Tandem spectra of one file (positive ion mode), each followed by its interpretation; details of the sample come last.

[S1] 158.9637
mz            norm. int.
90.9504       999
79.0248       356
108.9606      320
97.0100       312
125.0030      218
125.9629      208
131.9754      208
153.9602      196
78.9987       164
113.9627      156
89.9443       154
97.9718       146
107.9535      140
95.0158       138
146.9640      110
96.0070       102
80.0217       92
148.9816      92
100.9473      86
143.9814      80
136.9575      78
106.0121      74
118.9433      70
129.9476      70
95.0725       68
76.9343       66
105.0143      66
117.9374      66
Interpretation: Likely inorganic or metal-containing ion. Estimated probability 0.80. RT = 7.1 min

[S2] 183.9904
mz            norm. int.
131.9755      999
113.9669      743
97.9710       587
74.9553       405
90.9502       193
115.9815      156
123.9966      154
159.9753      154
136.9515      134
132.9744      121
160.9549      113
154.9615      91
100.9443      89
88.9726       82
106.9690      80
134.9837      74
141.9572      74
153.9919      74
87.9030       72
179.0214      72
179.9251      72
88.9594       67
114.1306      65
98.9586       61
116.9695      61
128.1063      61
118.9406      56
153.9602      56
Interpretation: Likely inorganic or metal-containing ion. Estimated probability 0.80. RT = 7.1 min

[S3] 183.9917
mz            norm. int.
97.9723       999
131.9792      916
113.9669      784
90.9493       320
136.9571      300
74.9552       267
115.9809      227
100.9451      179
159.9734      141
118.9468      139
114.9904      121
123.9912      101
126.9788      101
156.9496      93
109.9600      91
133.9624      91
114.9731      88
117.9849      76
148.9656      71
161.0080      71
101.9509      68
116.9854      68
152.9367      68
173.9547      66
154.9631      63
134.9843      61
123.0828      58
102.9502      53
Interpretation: Likely inorganic or metal-containing ion. Estimated probability 0.80. RT = 7.2 min

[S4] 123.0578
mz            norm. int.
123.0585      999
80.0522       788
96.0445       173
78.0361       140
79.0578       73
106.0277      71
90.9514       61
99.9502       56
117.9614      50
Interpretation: Mass differences fit HNCO to 80.0522, CH3NO to 78.0361. RT = 7.2 min

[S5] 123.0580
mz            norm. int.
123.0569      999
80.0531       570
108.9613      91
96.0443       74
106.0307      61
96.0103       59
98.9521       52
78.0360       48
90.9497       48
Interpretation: Mass differences fit NH3 to 106.0307, HNCO to 80.0531. RT = 7.2 min

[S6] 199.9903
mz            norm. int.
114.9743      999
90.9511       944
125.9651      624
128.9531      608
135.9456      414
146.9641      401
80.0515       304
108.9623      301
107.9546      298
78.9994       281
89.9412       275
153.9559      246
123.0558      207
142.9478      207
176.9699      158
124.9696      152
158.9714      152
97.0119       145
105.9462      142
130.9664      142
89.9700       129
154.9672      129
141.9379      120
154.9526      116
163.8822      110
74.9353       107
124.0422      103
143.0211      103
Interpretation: Unknown. RT = 7.2 min

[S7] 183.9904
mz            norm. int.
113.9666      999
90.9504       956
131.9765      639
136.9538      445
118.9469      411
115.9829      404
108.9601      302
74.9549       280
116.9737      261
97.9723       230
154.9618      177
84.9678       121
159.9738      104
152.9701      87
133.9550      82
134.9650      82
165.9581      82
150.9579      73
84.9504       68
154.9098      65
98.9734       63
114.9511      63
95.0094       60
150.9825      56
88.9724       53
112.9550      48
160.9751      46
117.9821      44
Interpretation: Likely inorganic or metal-containing ion. Estimated probability 0.80. RT = 7.3 min

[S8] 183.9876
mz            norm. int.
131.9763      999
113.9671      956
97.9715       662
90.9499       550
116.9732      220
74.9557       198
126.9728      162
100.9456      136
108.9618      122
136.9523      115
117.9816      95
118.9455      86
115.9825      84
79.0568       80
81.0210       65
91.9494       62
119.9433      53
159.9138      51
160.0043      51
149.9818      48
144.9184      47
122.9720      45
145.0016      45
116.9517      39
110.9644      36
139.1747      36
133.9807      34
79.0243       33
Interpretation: Likely inorganic or metal-containing ion. Estimated probability 0.80. RT = 7.3 min

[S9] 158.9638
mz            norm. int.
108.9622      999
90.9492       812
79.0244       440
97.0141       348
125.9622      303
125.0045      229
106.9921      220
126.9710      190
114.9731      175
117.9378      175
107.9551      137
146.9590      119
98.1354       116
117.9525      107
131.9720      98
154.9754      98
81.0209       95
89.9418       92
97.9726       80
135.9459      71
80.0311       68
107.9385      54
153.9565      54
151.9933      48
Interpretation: Likely inorganic or metal-containing ion. This scan alone may not settle the call. Estimated probability 0.78. RT = 7.3 min

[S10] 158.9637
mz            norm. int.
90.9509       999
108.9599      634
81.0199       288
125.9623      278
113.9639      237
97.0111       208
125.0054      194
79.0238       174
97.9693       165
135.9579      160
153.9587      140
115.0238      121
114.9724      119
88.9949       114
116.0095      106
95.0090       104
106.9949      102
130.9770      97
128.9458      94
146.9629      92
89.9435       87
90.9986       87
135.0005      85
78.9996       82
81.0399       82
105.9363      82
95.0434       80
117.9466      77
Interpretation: Likely inorganic or metal-containing ion. This scan alone may not settle the call. Estimated probability 0.78. RT = 7.3 min

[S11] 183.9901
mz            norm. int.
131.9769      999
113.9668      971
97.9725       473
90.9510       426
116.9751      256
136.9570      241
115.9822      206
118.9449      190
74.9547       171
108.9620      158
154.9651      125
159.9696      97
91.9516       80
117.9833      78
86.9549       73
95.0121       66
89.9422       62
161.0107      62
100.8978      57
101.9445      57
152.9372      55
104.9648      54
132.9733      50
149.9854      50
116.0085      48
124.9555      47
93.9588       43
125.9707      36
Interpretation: Likely inorganic or metal-containing ion. Estimated probability 0.80. RT = 7.3 min

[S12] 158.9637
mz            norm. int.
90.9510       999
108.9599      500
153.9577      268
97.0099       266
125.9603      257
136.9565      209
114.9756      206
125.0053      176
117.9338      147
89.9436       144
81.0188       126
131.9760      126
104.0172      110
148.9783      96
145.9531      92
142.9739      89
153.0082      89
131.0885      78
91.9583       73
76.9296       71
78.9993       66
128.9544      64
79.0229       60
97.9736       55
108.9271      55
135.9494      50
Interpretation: Likely inorganic or metal-containing ion. Estimated probability 0.80. RT = 7.4 min

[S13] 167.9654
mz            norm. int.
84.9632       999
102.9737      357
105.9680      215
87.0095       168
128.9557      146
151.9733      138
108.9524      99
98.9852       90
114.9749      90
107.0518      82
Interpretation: Likely inorganic or metal-containing ion. This scan alone may not settle the call. Estimated probability 0.78. RT = 7.4 min

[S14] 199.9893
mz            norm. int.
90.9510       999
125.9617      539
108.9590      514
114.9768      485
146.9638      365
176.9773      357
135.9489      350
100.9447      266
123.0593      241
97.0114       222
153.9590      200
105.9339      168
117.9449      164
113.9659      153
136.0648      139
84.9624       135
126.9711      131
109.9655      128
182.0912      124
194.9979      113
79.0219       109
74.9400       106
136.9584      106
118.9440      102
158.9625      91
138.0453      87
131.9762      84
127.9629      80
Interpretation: Likely inorganic or metal-containing ion. This scan alone may not settle the call. Estimated probability 0.78. RT = 7.4 min

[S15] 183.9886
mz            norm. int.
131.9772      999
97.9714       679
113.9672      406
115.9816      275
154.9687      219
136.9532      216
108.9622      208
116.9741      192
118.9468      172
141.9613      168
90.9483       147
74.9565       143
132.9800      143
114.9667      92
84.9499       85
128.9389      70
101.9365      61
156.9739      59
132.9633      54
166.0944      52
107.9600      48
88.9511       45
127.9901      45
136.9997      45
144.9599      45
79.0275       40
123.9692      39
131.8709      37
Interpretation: Likely inorganic or metal-containing ion. Estimated probability 0.80. RT = 7.5 min

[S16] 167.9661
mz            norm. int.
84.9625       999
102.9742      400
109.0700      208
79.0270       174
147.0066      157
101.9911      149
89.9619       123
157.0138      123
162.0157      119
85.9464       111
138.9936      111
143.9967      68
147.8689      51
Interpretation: Likely inorganic or metal-containing ion. This scan alone may not settle the call. Estimated probability 0.78. RT = 7.5 min

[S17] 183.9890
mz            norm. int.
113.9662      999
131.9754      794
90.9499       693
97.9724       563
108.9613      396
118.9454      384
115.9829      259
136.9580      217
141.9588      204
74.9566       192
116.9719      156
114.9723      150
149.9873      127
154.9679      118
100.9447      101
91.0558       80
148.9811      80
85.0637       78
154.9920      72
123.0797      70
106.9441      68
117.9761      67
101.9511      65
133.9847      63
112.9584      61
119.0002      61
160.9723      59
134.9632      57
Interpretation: Likely inorganic or metal-containing ion. Estimated probability 0.80. RT = 7.5 min

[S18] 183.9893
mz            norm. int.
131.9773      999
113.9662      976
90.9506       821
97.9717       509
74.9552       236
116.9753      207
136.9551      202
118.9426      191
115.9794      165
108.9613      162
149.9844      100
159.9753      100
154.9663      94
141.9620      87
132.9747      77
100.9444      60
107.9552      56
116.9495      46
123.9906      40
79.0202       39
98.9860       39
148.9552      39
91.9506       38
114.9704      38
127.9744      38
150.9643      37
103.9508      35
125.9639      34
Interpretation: Likely inorganic or metal-containing ion. Estimated probability 0.80. RT = 7.5 min

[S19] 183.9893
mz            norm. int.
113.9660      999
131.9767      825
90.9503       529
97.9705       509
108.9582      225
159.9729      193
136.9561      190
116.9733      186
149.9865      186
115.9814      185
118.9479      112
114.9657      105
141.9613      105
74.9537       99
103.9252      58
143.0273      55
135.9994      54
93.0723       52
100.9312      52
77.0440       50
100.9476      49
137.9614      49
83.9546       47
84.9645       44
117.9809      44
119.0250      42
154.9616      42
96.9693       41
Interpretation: Likely inorganic or metal-containing ion. Estimated probability 0.80. RT = 7.5 min

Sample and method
MS platform: maXis
Preparation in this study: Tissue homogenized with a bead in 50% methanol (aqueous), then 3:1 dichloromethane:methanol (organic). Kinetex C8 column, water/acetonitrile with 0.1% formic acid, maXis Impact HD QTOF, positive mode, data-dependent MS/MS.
Sample metadata: run type: pooled QC; method: aqueous extract
Study: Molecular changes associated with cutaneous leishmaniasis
Tags: Leishmania major, cutaneous leishmaniasis, footpads, cell culture, parasite
